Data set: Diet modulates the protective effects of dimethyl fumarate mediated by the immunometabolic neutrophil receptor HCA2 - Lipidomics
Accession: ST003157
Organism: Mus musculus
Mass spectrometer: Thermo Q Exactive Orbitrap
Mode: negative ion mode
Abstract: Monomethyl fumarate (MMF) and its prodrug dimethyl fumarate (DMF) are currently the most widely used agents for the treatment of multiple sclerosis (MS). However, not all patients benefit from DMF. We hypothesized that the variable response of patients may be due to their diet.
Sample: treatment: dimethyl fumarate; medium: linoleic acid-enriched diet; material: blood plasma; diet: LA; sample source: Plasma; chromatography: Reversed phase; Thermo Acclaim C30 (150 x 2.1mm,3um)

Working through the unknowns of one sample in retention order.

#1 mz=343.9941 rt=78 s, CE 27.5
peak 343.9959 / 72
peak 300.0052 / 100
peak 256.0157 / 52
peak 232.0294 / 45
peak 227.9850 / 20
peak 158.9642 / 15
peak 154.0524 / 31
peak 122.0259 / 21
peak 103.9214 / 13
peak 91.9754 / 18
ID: Best ion formula, uncertain: C14H6ClF3NO4-.

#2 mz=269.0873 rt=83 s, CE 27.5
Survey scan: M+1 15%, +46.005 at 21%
peak 225.0865 / 23
peak 154.0499 / 8
peak 89.0251 / 100 = C3H5O3- (loss of C6H12O6)
ID: Best ion formula, uncertain: C9H17O9-. (p = 0.83)

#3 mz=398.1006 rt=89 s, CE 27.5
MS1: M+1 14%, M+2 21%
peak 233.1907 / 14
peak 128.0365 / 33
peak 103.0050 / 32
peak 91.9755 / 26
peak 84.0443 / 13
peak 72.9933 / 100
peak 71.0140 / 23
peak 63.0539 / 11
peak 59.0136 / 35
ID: By mass alone: 103.0050 C3H3O4-, 72.9933 C2HO3-, 71.0140 C3H3O2-, 59.0136 C2H3O2-. Formula candidates: C24H16NO5- (score 0.08, explains 78%).

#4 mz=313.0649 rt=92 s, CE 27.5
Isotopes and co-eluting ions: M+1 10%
peak 313.0658 / 59 = precursor
peak 269.1301 / 13
peak 269.0760 / 23 = C9H14N2NaO6- (loss of CO2)
peak 225.0863 / 100 = C8H14N2NaO4- (loss of C2O4)
peak 223.0708 / 14 = C8H12N2NaO4- (loss of C2H2O4)
peak 207.0762 / 12 = C8H12N2NaO3- (loss of C2H2O5)
peak 198.0396 / 8 = C6H9NNaO5- (loss of C4H5NO3)
peak 154.0498 / 37 = C5H9NNaO3- (loss of C5H5NO5)
peak 126.0188 / 16
peak 114.0573 / 12 = C5H8NO2- (loss of C5H6NNaO6)
ID: Likely EDTA, O=C(O)CN(CCN(CC(=O)O)CC(=O)O)CC(=O)O (C10H16N2O8, [M+Na-2H]-). This ion alone may not settle the call. (p = 0.85)

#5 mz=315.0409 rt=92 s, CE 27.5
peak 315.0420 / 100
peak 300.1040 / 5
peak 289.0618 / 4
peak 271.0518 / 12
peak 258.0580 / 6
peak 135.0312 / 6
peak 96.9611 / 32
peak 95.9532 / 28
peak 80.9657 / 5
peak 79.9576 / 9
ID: Neutral losses: CO2 to 271.0518. Formula candidates: C10H11N4O6S- (score 0.22, explains 69%). The spectrum may be mixed.

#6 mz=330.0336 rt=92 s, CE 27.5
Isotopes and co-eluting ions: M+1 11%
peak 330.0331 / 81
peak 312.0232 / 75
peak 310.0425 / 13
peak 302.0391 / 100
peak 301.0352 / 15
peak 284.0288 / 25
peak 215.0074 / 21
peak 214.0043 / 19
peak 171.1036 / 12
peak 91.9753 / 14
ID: Ion formula C16H9O8-; adduct and structure open. What was isolated is the M+1 isotope of that ion.

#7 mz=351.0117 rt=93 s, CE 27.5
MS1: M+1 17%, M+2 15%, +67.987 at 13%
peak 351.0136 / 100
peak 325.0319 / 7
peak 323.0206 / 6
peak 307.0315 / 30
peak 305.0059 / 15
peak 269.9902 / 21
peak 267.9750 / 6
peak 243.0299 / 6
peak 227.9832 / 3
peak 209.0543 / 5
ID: Ion formula C16H8NaO8-; adduct and structure open. This ion alone may not settle the call.

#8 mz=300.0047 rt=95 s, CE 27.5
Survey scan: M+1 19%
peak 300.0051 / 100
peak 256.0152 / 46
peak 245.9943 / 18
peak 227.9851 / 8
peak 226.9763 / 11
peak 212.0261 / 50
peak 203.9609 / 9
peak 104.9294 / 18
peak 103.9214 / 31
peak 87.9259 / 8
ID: Reads as inorganic or metal-containing ion. (p = 0.80)

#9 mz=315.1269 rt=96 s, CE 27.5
peak 315.1273 / 100 = precursor
peak 300.1045 / 7
peak 289.0623 / 7
peak 283.1104 / 12
peak 271.0517 / 24
peak 258.0572 / 7
peak 135.0311 / 8 = C4H7O5- (loss of C11H16S)
peak 96.9610 / 40 = HO4S-
peak 95.9532 / 34
peak 79.9575 / 13
ID: Ion C15H23O5S-, likely [M-H]- of C15H24O5S; structure open. (p = 0.81) The spectrum may be mixed.

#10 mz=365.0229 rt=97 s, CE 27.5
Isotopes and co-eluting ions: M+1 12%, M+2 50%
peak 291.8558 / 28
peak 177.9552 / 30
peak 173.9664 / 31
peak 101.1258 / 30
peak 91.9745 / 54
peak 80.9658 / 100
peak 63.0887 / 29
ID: Reads as inorganic or metal-containing ion. (p = 0.65)

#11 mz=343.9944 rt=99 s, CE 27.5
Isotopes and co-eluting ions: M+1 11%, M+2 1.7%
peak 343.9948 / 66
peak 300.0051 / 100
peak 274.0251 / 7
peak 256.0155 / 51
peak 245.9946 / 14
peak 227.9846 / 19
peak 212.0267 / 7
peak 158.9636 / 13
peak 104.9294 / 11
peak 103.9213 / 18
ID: Neutral losses: CO2 to 300.0051.

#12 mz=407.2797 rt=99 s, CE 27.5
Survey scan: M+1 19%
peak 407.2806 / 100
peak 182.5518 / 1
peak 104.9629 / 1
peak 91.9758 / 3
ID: Best ion formula, uncertain: C24H39O5-. This scan alone may not settle the call. (p = 0.75).
Structure candidates for C24H40O5 [M-H]-, most likely first: 4,5-dihexyl-2,3-dihydroxy-6-pentoxybenzoic acid, CCCCCCc1c(O)c(O)c(C(=O)O)c(OCCCCC)c1CCCCCC (5%); cholic acid, CC(CCC(=O)O)C1CCC2C3C(O)CC4CC(O)CCC4(C)C3CC(O)C12C (3%); 2-heptoxy-5,6-dihydroxy-3,4-dipentylbenzoic acid, CCCCCCCOc1c(CCCCC)c(CCCCC)c(O)c(O)c1C(=O)O (3%); CCCCCc1c(O)c(OC(=O)O)c(OCC)c(CCCCC)c1CCCCC (3%); something else (86%)

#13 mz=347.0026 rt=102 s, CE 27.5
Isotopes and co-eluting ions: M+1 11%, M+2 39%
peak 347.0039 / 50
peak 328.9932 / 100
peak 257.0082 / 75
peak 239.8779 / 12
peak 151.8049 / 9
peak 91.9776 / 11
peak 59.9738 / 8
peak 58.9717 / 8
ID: Neutral losses: H2O to 328.9932. Formula candidates: C10H8ClN4O8- (score 0.49, explains 64%).

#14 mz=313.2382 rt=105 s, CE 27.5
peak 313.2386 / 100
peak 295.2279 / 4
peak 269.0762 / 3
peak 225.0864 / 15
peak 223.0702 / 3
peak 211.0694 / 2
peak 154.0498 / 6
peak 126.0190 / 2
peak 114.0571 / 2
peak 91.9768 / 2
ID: Best ion formula, uncertain: C18H33O4-. The spectrum may be mixed.

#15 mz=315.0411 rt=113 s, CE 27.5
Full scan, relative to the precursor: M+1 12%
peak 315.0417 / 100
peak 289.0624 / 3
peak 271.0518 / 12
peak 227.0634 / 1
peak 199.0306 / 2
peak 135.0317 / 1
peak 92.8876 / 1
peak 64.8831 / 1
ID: Neutral losses: CO2 to 271.0518. Formula candidates: C10H11N4O6S- (score 0.19, explains 68%).

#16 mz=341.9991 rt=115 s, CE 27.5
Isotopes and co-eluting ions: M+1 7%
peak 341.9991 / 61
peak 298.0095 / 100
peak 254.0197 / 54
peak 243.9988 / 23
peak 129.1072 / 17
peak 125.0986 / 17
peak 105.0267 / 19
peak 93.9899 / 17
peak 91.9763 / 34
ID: Neutral losses: CO2 to 298.0095. By mass alone: 125.0986 C8H13O-. Formula candidates: C13H13BrNO5- (score 0.20, explains 81%).

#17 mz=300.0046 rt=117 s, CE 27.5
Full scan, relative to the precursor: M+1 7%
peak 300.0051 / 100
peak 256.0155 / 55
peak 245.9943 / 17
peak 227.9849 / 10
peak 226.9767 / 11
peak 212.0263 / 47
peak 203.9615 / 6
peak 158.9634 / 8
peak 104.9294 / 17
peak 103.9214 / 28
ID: Reads as inorganic or metal-containing ion. (p = 0.80)

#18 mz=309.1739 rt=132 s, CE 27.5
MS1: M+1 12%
peak 309.1740 / 100 = precursor
peak 291.1977 / 3
peak 281.2396 / 1
peak 185.0046 / 1
peak 103.1420 / 1
peak 96.9609 / 5 = HO4S-
peak 91.9764 / 2
ID: Likely C12-ae1s (tentative), CCCCCCCCCCCCOCCOS(=O)(=O)O or a close isomer (C14H30O5S, [M-H]-). This scan alone may not settle the call. (p = 0.76).
Structure candidates for C14H30O5S [M-H]-, most likely first: C12-ae1s (tentative), CCCCCCCCCCCCOCCOS(=O)(=O)O (76%); something else (24%)

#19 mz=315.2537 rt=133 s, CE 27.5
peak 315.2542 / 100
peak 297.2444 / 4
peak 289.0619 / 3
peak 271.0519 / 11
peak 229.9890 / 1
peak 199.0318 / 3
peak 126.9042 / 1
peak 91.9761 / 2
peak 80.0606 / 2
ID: Ion C18H35O4-, likely [M-H]- of C18H36O4; structure open. The spectrum may be mixed.

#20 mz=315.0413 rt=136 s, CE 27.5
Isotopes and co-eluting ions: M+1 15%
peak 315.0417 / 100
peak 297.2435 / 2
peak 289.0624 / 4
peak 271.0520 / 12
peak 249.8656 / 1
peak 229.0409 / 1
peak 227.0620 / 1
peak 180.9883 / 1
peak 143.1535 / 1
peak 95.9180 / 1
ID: Neutral losses: CO2 to 271.0520, C3H2O3 to 229.0409.

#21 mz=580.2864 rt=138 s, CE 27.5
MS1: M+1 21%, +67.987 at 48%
peak 578.3087 / 35
peak 476.3746 / 33
peak 233.0497 / 32
peak 206.1189 / 30 = C12H16NO2-
peak 145.0200 / 28
peak 91.9758 / 100
peak 51.8997 / 25
ID: Best ion formula, uncertain: C24H48NNaO11P-. This ion alone may not settle the call. (p = 0.83)

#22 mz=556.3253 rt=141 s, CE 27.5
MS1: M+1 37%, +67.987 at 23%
peak 447.9320 / 7
peak 271.2269 / 29 = C16H31O3-
peak 227.2021 / 18 = C14H27O2-
peak 218.8657 / 6
peak 124.8942 / 6
peak 91.9732 / 13
peak 89.0251 / 100 = C3H5O3-
ID: Tentatively the lipid LPC 16:0;O (C24H50NO8P, [M+HCOO]-). This scan alone may not settle the call. (p = 0.74)

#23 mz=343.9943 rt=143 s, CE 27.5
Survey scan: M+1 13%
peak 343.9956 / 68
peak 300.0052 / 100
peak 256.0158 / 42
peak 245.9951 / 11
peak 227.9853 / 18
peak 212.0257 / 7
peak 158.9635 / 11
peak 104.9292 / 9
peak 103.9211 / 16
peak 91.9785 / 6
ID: Neutral losses: CO2 to 300.0052.

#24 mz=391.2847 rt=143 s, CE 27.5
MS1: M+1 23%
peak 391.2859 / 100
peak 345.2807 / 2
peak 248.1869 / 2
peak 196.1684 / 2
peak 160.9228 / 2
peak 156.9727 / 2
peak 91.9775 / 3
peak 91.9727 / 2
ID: Best ion formula, uncertain: C24H39O4-.

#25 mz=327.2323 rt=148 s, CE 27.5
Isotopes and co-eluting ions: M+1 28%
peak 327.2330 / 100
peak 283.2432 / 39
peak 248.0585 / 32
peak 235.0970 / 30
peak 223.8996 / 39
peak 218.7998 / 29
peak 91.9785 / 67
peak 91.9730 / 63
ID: Best ion formula, uncertain: C22H31O2-. This scan alone may not settle the call.

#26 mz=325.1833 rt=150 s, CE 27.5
peak 325.1844 / 100 = precursor
peak 183.0120 / 3 = C8H7O3S- (loss of C10H22)
peak 135.9055 / 1
peak 91.9766 / 1
ID: Best ion formula, uncertain: C18H29O3S-. (p = 0.51).
Structure candidates for C18H30O3S [M-H]-, most likely first: Dodecylbenzenesulfonic acid, CCCCCCCCCCCCc1ccc(S(=O)(=O)O)cc1 (30%); 4-dodecan-3-ylbenzenesulfonic acid, CCCCCCCCCC(CC)c1ccc(S(=O)(=O)O)cc1 (4%); something else (66%)

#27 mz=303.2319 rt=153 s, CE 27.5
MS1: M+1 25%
peak 303.2329 / 100 = precursor
peak 259.2430 / 10 = C19H31- (loss of CO2)
peak 231.2125 / 2 = C17H27- (loss of C3H4O2)
peak 207.9558 / 2
peak 200.8411 / 2
peak 169.7955 / 2
peak 104.0142 / 2
peak 83.9672 / 2
peak 59.0138 / 4 = C2H3O2-
ID: Ion C20H31O2-, likely [M-H]- of C20H32O2; structure open. (p = 0.96)

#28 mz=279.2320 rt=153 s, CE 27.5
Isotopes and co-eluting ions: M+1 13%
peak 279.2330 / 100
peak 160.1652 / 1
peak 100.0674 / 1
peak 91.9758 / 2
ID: Best ion formula, uncertain: C18H31O2-. May be an in-source fragment.

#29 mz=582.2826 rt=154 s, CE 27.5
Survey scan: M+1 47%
peak 582.2827 / 16 = precursor
peak 327.2328 / 100
peak 297.2435 / 20 = C18H33O3-
peak 283.2434 / 58 = C21H31-
peak 254.0442 / 18 = C7H13NO7P-
peak 222.0173 / 16 = C6H9NO6P-
peak 152.9974 / 32 = C3H6O5P-
peak 91.9775 / 12
peak 89.0251 / 31 = C3H5O3-
peak 59.0137 / 12 = C2H3O2-
ID: Best ion formula, uncertain: C29H45NO9P-. (p = 0.61).
Structure candidates for C29H46NO9P [M-H]-, most likely first: CCC=CCC=CCC=CCC=CCC=CCC=CCCC(=O)OCC(O)COP(=O)(O)OCC(N)C(=O)OC (in silico) (11%); something else (89%)

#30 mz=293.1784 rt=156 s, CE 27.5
peak 293.1794 / 100 = precursor
peak 249.1857 / 2
peak 236.1062 / 4
peak 229.7832 / 1
peak 222.8432 / 1
peak 221.1555 / 3 = C14H21O2- (loss of H8O2S)
peak 193.1610 / 2 = C13H21O- (loss of CH8O3S)
peak 96.9608 / 11 = HO4S- (loss of C14H28)
peak 91.9749 / 2
peak 79.9514 / 1
ID: Ion C14H29O4S-, likely [M-H]- of C14H30O4S; structure open. This scan alone may not settle the call. (p = 0.92).
Structure candidates for C14H30O4S [M-H]-, most likely first: Myristyl sulfate, CCCCCCCCCCCCCCOS(=O)(=O)O (30%); sodium-tetradecyl-sulfate, CCCCC(CC)CCC(CC(C)C)OS(=O)(=O)O (10%); something else (60%)

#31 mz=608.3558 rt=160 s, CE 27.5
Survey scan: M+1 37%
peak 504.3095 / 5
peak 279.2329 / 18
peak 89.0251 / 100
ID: Formula candidates: C29H55NO10P- (score 0.68, explains 95%); C31H50N3O9- (score 0.11, explains 95%). If right, neutral C29H56NO10P, [M-H]-. Assuming C29H55NO10P-: main product ions: 504.3095 C25H47NO7P-, 279.2329 C18H31O2-, 89.0251 C3H5O3-.

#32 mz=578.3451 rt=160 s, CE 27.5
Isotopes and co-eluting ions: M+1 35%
peak 504.3092 / 21 = C25H47NO7P- (loss of C3H6O2)
peak 279.2329 / 100 = C18H31O2-
peak 224.0701 / 11 = C7H15NO5P-
peak 91.9777 / 5
peak 59.0136 / 8 = C2H3O2-
ID: Likely the lipid LPC 18:2 (C26H50NO7P, [M+CH3COO]-). (p = 0.86)

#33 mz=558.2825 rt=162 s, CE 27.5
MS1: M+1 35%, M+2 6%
peak 558.2830 / 8 = precursor
peak 303.2330 / 100 = C20H31O2-
peak 259.2430 / 9 = C19H31-
peak 254.0434 / 6 = C7H13NO7P-
peak 152.9970 / 10 = C3H6O5P-
ID: Ion C27H45NO9P-, likely [M-H]- of C27H46NO9P; structure open. (p = 0.72).
Structure candidates for C27H46NO9P [M-H]-, most likely first: CCCCCC=CCC=CCC=CCC=CCCCC(=O)OCC(O)COP(=O)(O)OCC(N)C(=O)OC (in silico) (8%); CCCCCC=CCC=CCC=CCC=CCCCC(=O)OC(CO)COP(=O)(O)OCC(N)C(=O)OC (in silico) (7%); something else (85%)

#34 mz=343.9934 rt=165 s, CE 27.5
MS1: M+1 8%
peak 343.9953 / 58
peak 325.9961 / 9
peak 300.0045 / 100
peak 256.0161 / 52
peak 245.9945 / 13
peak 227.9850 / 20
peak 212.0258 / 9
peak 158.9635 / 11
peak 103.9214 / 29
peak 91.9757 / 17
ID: Neutral losses: CO2 to 300.0045. Formula candidates: C8H12NO10P2- (score 0.82, explains 77%). If right, neutral C8H13NO10P2, [M-H]-. Assuming C8H12NO10P2-: fragment formulas: 300.0045 C7H12NO8P2-, 256.0161 C6H12NO6P2-, 245.9945 C4H10NO7P2-, 227.9850 C4H8NO6P2-, 212.0258 C5H12NO4P2-, 158.9635 CH5O5P2-.
